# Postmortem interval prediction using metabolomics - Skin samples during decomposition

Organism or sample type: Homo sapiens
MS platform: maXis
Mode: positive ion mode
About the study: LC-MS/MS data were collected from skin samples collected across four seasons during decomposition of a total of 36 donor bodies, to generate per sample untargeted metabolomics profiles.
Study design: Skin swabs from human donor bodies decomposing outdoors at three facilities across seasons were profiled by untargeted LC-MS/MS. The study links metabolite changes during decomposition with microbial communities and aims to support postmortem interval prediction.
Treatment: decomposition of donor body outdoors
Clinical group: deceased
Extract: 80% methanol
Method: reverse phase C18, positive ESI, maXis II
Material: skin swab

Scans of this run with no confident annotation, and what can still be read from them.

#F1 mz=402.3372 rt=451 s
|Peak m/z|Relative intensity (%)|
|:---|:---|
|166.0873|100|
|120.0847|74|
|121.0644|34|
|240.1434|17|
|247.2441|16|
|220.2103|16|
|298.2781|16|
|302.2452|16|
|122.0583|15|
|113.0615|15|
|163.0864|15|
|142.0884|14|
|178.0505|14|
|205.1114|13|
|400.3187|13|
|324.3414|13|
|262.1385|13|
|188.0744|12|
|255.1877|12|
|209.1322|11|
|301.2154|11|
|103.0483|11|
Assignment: The ion is C26H44NO2+. A better scan would help confirm this.

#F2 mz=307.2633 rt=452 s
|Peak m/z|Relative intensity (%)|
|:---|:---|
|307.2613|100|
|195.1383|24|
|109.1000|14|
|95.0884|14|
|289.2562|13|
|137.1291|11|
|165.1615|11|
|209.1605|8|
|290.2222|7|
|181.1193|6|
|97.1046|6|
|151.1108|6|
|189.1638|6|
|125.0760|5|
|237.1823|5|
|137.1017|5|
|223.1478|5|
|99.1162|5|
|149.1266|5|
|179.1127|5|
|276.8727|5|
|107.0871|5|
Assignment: Ion formula probably C20H35O2+.

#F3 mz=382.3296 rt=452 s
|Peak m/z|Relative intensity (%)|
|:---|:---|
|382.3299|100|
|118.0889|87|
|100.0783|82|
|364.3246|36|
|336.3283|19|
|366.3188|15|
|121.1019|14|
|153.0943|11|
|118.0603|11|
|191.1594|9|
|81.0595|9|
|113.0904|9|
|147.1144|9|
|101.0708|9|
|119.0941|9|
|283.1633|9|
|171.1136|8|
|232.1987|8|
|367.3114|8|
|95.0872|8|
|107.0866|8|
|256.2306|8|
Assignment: C23H44NO3+; most likely C23H43NO3 as [M+H]+. No structure assigned. Some main peaks are unassigned, so the spectrum may be mixed.

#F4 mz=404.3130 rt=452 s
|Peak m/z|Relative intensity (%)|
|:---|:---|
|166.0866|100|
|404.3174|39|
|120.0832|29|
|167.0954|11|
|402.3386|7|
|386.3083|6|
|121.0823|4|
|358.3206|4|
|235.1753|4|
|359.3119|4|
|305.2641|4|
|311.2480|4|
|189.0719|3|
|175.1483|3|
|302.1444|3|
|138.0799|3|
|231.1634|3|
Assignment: [M+H]+ of C25H41NO3; a weak lead is Phe-C16:0, CCCCCCCCCCCCCCCC(=O)NC(Cc1ccccc1)C(=O)O or something close to it. Estimated probability 0.54.
Peaks: 404.3174 = C25H42NO3+ (precursor) | 386.3083 = C25H40NO2+ loss of H2O | 166.0866 = C9H12NO2+
Structure candidates for C25H41NO3 [M+H]+, most likely first: 54% Phe-C16:0, CCCCCCCCCCCCCCCC(=O)NC(Cc1ccccc1)C(=O)O | 46% not listed

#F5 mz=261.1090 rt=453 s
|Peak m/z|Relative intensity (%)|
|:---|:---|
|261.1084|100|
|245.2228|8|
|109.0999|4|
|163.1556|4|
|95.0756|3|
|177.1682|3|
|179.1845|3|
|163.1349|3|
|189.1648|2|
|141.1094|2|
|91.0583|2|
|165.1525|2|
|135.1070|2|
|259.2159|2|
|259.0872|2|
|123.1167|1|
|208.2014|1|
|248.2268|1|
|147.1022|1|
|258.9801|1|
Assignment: The ion is C13H18NaO4+. Another ion of the same compound would help confirm this.

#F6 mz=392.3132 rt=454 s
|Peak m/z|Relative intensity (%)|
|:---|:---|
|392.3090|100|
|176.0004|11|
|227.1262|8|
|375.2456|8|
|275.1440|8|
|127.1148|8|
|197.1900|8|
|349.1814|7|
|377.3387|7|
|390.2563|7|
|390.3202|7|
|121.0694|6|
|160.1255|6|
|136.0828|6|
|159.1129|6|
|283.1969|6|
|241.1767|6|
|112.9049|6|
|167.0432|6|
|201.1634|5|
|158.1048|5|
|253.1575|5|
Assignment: The ion is C22H43NNaO3+. Another ion of the same compound would help confirm this.

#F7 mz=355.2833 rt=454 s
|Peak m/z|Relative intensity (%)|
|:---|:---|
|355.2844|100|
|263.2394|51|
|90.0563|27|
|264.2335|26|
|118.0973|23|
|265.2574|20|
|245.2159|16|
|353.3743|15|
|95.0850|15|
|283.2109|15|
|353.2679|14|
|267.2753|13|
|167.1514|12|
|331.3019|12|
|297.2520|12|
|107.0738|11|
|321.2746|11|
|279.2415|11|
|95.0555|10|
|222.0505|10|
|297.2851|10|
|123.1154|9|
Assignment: Ion formula probably C21H39O4+.

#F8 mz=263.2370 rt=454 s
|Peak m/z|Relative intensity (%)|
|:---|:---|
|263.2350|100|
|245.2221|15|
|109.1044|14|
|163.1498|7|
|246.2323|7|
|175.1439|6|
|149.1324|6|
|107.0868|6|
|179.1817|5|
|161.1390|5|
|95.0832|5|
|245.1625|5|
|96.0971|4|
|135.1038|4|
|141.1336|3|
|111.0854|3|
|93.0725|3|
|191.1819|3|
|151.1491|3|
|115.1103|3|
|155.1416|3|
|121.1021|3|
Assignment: The ion is C18H31O+.
